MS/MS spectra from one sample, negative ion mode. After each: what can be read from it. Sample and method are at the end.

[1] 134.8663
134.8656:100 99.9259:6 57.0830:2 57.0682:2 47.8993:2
Likely inorganic or metal-containing ion. A better scan would help confirm this. Confidence 0.78. Elutes at 203 s. CE 77.

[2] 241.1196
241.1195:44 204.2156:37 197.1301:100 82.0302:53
[M-H]- of C11H18N2O4; a weak lead is Pyroglutamylleucine, CC(C)CC(NC(=O)C1CCC(=O)N1)C(=O)O or something close to it. Confidence 0.56. The spectrum may be mixed. Elutes at 203 s. CE 77.
Peak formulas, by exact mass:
- m/z 82.0302 C4H4NO-
- m/z 197.1301 C10H17N2O2- (loss of CO2)
- m/z 241.1195 C11H17N2O4- precursor
Chance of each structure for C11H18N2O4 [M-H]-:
- Pyroglutamylleucine, CC(C)CC(NC(=O)C1CCC(=O)N1)C(=O)O, p=56%
- PyroglutamylIsoleucine, CCC(C)C(NC(=O)C1CCC(=O)N1)C(=O)O, p=3%
- none of these, p=41%

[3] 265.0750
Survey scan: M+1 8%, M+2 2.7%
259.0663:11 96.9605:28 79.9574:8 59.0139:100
C10H17O6S-; most likely C10H18O6S as [M-H]-. No structure assigned. A better scan would help confirm this. Confidence 0.73. Elutes at 205 s. CE 77.
Peak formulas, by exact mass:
- m/z 59.0139 C2H3O2-
- m/z 96.9605 HO4S-

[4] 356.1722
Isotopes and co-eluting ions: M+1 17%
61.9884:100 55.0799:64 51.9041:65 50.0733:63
Ion formula probably C17H26NO7-. A better scan would help confirm this. Some main peaks are unassigned, so the spectrum may be mixed. Elutes at 205 s. CE 77.

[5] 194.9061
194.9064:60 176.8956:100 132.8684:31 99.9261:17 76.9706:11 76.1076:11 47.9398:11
Likely inorganic or metal-containing ion. A better scan would help confirm this. Confidence 0.78. Elutes at 205 s. CE 77.

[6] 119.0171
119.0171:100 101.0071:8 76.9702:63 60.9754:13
Ion formula probably C4H7O2S-. Likely class: Sulfonyls. Confidence 0.51. Elutes at 205 s. CE 77.
Peak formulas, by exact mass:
- m/z 60.9754 CHOS- (loss of C3H6O)
- m/z 76.9702 CHO2S- (loss of C3H6)
- m/z 101.0071 C4H5OS- (loss of H2O)
- m/z 119.0171 C4H7O2S- precursor

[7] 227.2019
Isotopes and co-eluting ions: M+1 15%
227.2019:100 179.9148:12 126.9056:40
The ion is C14H27O2-. A better scan would help confirm this. Elutes at 206 s. CE 77.

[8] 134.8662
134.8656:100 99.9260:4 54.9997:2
Likely inorganic or metal-containing ion. A better scan would help confirm this. Confidence 0.78. The spectrum may be mixed. Elutes at 207 s. CE 77.

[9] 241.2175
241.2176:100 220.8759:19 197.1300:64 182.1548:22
The ion is C15H29O2-. The spectrum may be mixed. Elutes at 207 s. CE 77.

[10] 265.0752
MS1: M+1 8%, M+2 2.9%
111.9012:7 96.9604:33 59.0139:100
Ion formula probably C10H17O6S-. Confidence 0.81. Elutes at 208 s. CE 77.
Peak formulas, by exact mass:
- m/z 59.0139 C2H3O2-
- m/z 96.9604 HO4S-

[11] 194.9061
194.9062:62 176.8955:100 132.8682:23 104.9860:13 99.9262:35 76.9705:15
Likely inorganic or metal-containing ion. Confidence 0.80. Elutes at 209 s. CE 77.

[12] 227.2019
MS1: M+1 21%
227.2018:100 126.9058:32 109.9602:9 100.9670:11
Ion formula probably C14H27O2-. Elutes at 209 s. CE 77.

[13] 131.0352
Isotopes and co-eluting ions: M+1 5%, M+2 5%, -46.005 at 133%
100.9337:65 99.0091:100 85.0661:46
The ion is C5H7O4-. Elutes at 209 s. CE 77.

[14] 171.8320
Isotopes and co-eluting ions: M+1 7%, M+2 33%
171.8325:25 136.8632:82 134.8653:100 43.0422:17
Likely inorganic or metal-containing ion. A better scan would help confirm this. Confidence 0.78. Elutes at 210 s. CE 77.

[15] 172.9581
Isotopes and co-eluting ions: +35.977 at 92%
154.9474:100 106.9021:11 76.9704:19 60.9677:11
Likely inorganic or metal-containing ion. Confidence 0.65. Elutes at 211 s. CE 77.

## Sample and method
Sample origin: Escherichia coli
Acquired on: Thermo Orbitrap Exploris 240
Material: bacterial cell pellet
Time: 2 h
Treatment: untreated growth control
Strain: clinical isolate
This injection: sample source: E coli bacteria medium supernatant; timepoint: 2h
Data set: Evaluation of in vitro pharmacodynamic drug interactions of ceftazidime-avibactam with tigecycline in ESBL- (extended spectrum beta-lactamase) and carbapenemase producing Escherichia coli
